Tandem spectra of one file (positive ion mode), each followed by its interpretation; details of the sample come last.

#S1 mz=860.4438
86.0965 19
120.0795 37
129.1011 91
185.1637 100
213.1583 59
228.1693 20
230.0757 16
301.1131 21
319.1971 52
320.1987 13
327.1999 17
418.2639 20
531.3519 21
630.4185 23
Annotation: Low-mass fragments fit 86.0965 C5H12N+. Observed at 4.5 min.

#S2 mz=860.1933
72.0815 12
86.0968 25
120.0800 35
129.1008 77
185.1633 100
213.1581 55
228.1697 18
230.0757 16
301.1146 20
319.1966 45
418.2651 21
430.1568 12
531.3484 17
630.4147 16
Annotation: No confident match or formula. Observed at 4.5 min.

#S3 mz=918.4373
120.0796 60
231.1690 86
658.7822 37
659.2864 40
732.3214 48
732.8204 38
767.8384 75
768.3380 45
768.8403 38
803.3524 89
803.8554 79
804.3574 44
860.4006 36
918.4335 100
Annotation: Unassigned. Observed at 4.5 min.

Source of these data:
Source given for the study: food metagenome
Acquired on: maXis
Run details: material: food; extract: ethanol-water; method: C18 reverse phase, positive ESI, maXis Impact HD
Dataset: GFOP - Food - Plate1-26;28
Keywords: Food, Global FoodOmics, GFOP, Beverage
